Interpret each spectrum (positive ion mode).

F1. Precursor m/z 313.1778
strong (>30%): 149.0224 [C8H5O3+] 149.0594 [C9H9O2+]
medium (5-30%): 91.0541 [C7H7+] 105.0330 [C7H5O+] 133.0983 150.0257 150.0617 155.1054 [C9H15O2+] 211.0092 263.2318 311.1836
weak (<5%): 92.0607 111.1164 [C8H15+] 143.1019 179.1040 [C11H15O2+] 181.1802 191.1739 211.1363 235.1744 260.1521 288.1561 310.8489
Best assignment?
Best ion formula, uncertain: C20H25O3+. Estimated probability 0.69. Elutes at 373 s.

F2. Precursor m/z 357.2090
strong (>30%): 163.0759 [C10H11O2+] 177.0920 [C11H13O2+]
medium (5-30%): 78.0538 91.0559 103.0543 [C8H7+] 105.0341 [C7H5O+] 119.0487 [C8H7O+] 122.8547 176.8916 178.1022 202.0940 230.1400 235.1775 273.1810 [C18H25O2+] 277.2116 291.2085 326.1810 339.3598 354.2642 355.2820
weak (<5%): 111.9648 306.7295
Which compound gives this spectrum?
Best ion formula, uncertain: C22H29O4+. Estimated probability 0.58. Elutes at 382 s.

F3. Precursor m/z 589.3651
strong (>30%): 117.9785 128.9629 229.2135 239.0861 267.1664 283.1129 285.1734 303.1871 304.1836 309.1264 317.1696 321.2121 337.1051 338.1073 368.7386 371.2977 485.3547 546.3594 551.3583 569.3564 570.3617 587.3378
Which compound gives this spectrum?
Best ion formula, uncertain: C27H57O11S+. Another ion of the same compound would help confirm this. Elutes at 419 s.

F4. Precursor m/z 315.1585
strong (>30%): 149.0590 [C9H9O2+] 150.0629
medium (5-30%): 105.0329 [C7H5O+] 109.1010 [C8H13+] 141.1275 [C9H17O+] 149.1270 155.1376 156.9857 207.0479 213.1601 [C16H21+] 223.2102 225.2557 233.0844 250.1168 285.1701 296.2109 296.2690 297.2830 313.2795
Identity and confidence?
Best ion formula, uncertain: C19H23O4+. Another ion of the same compound would help confirm this. Estimated probability 0.68. Elutes at 421 s.

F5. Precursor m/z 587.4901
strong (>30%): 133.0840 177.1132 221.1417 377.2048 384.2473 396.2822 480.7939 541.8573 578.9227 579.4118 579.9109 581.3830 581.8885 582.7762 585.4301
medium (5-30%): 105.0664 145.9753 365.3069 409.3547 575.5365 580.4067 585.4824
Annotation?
Best ion formula, uncertain: C34H67O7+. Elutes at 425 s.

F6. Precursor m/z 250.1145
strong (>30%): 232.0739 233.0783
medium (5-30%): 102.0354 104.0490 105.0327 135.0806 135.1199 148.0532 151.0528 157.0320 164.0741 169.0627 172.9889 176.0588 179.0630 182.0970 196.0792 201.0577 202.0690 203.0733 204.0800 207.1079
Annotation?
Probably not a sample metabolite as such: calcium adduct ion, CaC12H20NO2+. Estimated probability 0.71. Elutes at 441 s.

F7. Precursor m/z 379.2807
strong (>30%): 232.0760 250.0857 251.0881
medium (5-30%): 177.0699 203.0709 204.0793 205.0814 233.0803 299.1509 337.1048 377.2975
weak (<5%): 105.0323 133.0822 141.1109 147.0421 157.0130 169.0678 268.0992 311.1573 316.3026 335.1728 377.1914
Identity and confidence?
The ion is C21H40NaO4+. Another ion of the same compound would help confirm this. Some main peaks are unassigned, so the spectrum may be mixed. Elutes at 441 s.

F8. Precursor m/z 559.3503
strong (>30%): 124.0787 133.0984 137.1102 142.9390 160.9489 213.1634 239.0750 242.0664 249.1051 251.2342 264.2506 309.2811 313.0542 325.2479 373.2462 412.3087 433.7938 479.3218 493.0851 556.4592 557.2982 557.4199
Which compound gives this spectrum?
Best ion formula, uncertain: C26H55O10S+. Another ion of the same compound would help confirm this. Elutes at 448 s.

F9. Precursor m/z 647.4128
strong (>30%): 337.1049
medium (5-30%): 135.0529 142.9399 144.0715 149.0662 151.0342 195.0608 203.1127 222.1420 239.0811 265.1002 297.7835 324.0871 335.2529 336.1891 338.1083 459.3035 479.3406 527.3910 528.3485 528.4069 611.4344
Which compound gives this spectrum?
Best ion formula, uncertain: C32H64KO10+. Another ion of the same compound would help confirm this. Elutes at 453 s.

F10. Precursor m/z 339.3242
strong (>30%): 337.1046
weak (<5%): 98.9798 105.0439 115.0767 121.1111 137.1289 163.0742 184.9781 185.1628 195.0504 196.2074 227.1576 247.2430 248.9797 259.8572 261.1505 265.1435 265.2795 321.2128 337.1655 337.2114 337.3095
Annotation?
Best ion formula, uncertain: C22H43O2+. This scan alone may not settle the call. Some main peaks are unassigned, so the spectrum may be mixed. Elutes at 467 s.

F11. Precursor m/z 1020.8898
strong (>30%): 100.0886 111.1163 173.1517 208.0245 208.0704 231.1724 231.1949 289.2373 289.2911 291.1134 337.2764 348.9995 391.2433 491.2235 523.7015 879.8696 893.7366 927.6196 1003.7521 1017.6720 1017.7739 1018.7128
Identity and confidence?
Best ion formula, uncertain: C66H118NO6+. This scan alone may not settle the call. Elutes at 496 s.

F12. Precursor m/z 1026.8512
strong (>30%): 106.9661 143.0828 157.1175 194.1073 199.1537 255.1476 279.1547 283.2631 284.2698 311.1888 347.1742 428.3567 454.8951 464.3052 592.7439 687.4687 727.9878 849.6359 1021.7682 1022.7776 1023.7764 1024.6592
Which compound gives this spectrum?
Best ion formula, uncertain: C67H112NO6+. Elutes at 500 s.

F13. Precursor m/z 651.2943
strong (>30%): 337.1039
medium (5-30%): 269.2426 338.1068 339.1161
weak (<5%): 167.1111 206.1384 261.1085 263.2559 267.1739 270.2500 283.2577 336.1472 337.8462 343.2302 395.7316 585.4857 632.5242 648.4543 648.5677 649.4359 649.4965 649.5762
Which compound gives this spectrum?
Best ion formula, uncertain: C38H44NaO8+. Another ion of the same compound would help confirm this. Estimated probability 0.61. Elutes at 526 s.

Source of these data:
Organism: Homo sapiens
Instrument: maXis
Preparation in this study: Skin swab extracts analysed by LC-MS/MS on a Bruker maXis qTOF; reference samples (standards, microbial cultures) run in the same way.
Sample: material: skin swab
Title: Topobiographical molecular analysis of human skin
